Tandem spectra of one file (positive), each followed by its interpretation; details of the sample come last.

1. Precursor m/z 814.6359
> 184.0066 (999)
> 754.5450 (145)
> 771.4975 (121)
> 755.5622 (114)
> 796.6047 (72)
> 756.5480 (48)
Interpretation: Ion formula C46H89NO8P+; adduct and structure open. This scan alone may not settle the call. Retention time: 22.8 min.

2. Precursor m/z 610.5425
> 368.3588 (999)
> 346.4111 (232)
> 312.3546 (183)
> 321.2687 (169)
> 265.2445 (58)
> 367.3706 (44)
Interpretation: Best ion formula, uncertain: C37H72NO5+. This scan alone may not settle the call. Retention time: 22.8 min.

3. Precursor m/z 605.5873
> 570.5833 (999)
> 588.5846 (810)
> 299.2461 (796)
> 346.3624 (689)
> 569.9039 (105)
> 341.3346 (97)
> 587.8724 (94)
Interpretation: Reads as inorganic or metal-containing ion. Retention time: 22.9 min.

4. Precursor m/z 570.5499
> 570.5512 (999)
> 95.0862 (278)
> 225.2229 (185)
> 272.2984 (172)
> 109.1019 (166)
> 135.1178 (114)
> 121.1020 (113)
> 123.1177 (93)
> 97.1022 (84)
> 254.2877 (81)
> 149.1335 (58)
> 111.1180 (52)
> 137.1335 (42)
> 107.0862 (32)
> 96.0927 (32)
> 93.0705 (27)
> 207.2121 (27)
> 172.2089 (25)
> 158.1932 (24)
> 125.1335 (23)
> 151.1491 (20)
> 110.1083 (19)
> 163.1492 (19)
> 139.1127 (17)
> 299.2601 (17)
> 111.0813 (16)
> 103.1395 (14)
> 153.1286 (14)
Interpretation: Best ion formula, uncertain: C35H72NO4+. This scan alone may not settle the call. Retention time: 22.9 min.
Annotated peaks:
570.5512 C35H72NO4+ precursor
299.2601 C18H35O3+
225.2229 C15H29O+
207.2121 C15H27+
163.1492 C12H19+
153.1286 C10H17O+
151.1491 C11H19+
149.1335 C11H17+
139.1127 C9H15O+
137.1335 C10H17+
135.1178 C10H15+
125.1335 C9H17+
123.1177 C9H15+
121.1020 C9H13+
111.1180 C8H15+
111.0813 C7H11O+
109.1019 C8H13+
107.0862 C8H11+
97.1022 C7H13+
95.0862 C7H11+
93.0705 C7H9+

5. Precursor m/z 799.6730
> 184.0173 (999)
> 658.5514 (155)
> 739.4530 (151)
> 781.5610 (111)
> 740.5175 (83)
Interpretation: C46H92N2O6P+; most likely C46H91N2O6P as [M+H]+. No structure assigned. This scan alone may not settle the call. Retention time: 22.9 min.
Annotated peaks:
184.0173 C7H7NO3P+

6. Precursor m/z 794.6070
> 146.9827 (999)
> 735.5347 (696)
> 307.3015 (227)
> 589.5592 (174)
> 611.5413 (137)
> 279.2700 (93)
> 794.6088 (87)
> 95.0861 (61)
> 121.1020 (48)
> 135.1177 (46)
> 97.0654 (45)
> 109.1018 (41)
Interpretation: Tentatively the lipid PC O-36:2 (C44H86NO7P, [M+Na]+). Retention time: 22.9 min.
Annotated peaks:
794.6088 C44H86NNaO7P+ precursor
735.5347 C41H77NaO7P+ (C3H9N lost)
589.5592 C39H73O3+
307.3015 C21H39O+
279.2700 C19H35O+
146.9827 C2H5NaO4P+
135.1177 C10H15+
121.1020 C9H13+
109.1018 C8H13+
97.0654 C6H9O+
95.0861 C7H11+

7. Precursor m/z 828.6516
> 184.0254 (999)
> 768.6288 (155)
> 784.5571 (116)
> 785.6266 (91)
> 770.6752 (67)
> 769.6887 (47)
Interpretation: Tentatively the lipid PE 42:2 (C47H90NO8P, [M+H]+). Retention time: 22.9 min.
Annotated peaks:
768.6288 C45H87NO6P+ (C2H4O2 lost)
184.0254 C7H6NO5+

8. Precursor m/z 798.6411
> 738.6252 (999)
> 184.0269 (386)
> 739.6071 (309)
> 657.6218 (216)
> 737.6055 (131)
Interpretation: Ion formula C46H89NO7P+; adduct and structure open. This scan alone may not settle the call. Retention time: 23.0 min.

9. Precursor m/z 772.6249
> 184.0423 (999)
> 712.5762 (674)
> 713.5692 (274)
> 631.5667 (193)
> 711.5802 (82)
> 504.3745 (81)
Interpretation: Best ion formula, uncertain: C44H87NO7P+. This scan alone may not settle the call. Retention time: 23.0 min.

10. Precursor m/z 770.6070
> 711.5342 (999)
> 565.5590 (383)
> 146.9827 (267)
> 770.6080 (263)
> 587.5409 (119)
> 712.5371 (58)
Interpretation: C42H86NNaO7P+; most likely C42H86NO7P as [M+Na]+. No structure assigned. Class: Glycerophospholipids. Retention time: 23.0 min.
Annotated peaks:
770.6080 C42H86NNaO7P+ precursor
711.5342 C39H77NaO7P+ (C3H9N lost)
587.5409 C37H72NaO3+ (C5H14NO4P lost)
565.5590 C37H73O3+
146.9827 C2H5NaO4P+

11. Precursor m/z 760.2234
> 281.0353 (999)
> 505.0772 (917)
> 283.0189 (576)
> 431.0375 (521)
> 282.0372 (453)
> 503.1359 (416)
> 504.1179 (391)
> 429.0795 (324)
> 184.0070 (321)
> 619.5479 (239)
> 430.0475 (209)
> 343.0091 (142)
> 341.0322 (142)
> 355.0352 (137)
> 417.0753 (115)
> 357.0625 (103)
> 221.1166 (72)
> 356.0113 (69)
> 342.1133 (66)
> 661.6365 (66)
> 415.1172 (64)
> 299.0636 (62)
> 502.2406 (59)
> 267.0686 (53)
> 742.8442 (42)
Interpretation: Reads as siloxane background ion. This scan alone may not settle the call. Retention time: 23.0 min.

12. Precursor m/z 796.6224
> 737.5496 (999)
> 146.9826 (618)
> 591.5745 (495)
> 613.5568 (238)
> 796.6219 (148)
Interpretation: Best ion formula, uncertain: C44H88NNaO7P+. Class: Glycerophospholipids. Retention time: 23.0 min.
Annotated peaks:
796.6219 C44H88NNaO7P+ precursor
737.5496 C41H79NaO7P+ (C3H9N lost)
591.5745 C39H75O3+
146.9826 C2H5NaO4P+

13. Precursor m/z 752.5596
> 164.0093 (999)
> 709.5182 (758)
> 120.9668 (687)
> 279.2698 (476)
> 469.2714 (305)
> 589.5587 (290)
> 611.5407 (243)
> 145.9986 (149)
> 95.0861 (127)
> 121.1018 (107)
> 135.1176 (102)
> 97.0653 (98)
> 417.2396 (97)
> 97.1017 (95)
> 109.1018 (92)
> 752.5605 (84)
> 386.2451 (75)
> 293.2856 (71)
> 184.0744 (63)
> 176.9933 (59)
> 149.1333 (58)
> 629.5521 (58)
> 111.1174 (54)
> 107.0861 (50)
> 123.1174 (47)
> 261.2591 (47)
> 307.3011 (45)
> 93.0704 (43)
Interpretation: Best ion formula, uncertain: C41H80NNaO7P+. Class: Glycerophospholipids. This scan alone may not settle the call. Retention time: 23.1 min.
Annotated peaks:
752.5605 C41H80NNaO7P+ precursor
709.5182 C39H75NaO7P+ (C2H5N lost)
629.5521 C39H74NaO4+ (C2H6NO3P lost)
611.5407 C39H72NaO3+ (C2H8NO4P lost)
589.5587 C39H73O3+ (C2H7NNaO4P lost)
469.2714 C23H43NaO6P+
417.2396 C19H39NaO6P+
386.2451 C18H38NNaO4P+
307.3011 C21H39O+
293.2856 C20H37O+
279.2698 C19H35O+
261.2591 C19H33+
176.9933 C3H7NaO5P+
164.0093 C2H8NNaO4P+
149.1333 C11H17+
145.9986 C2H6NNaO3P+
135.1176 C10H15+
123.1174 C9H15+
121.1018 C9H13+
111.1174 C8H15+
109.1018 C8H13+
107.0861 C8H11+
97.1017 C7H13+
97.0653 C6H9O+
95.0861 C7H11+
93.0704 C7H9+

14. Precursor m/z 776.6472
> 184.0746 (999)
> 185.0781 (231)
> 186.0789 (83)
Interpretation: Probably PC O-36:1, C44H88NO7P, as [M+H]+. The selected precursor is its M+2 isotope peak. Retention time: 23.2 min.

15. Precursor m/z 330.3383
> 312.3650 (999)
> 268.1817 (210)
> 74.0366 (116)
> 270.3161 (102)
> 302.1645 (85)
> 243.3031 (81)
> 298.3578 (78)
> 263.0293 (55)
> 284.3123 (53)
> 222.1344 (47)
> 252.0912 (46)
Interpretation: Best ion formula, uncertain: C20H44NO2+. Much of the strong signal is not assigned to this ion. Retention time: 23.2 min.

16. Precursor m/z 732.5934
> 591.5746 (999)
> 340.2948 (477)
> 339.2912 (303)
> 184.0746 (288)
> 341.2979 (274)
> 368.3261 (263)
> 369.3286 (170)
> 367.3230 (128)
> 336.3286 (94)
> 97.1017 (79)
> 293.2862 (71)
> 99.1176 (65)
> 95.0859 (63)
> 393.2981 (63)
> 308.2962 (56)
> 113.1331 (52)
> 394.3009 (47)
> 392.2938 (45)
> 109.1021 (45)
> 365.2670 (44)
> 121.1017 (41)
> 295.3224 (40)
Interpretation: Best ion formula, uncertain: C41H83NO7P+. Class: Glycerophospholipids. Retention time: 23.3 min.
Annotated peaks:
591.5746 C39H75O3+ (C2H8NO4P lost)
392.2938 C20H43NO4P+
367.3230 C23H43O3+
339.2912 C21H39O3+
336.3286 C22H42NO+
308.2962 C20H38NO+
293.2862 C20H37O+
184.0746 C5H15NO4P+
121.1017 C9H13+
113.1331 C8H17+
109.1021 C8H13+
99.1176 C7H15+
97.1017 C7H13+
95.0859 C7H11+

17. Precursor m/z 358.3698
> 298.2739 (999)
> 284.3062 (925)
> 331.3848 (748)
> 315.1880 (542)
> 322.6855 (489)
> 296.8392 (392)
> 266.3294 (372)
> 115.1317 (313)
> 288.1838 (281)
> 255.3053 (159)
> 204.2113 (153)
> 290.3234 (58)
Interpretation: Ion formula C22H48NO2+; adduct and structure open. Retention time: 23.3 min.

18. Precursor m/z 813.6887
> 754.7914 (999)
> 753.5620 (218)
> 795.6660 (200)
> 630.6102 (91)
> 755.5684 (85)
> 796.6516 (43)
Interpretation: Ion formula C47H94N2O6P+; adduct and structure open. This scan alone may not settle the call. Much of the strong signal is not assigned to this ion. Retention time: 23.4 min.

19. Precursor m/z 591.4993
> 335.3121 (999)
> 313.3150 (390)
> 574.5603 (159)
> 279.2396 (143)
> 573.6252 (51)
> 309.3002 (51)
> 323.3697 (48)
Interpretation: Best ion formula, uncertain: C35H68NaO5+. This ion alone may not settle the call. Retention time: 23.4 min.

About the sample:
Organism or sample type: Homo sapiens
Acquired on: LTQ Orbitrap Velos
Sample: material: cells; strain: HEK293T; time: 48 h; treatment: viral protein NSP8 plasmid
Dataset: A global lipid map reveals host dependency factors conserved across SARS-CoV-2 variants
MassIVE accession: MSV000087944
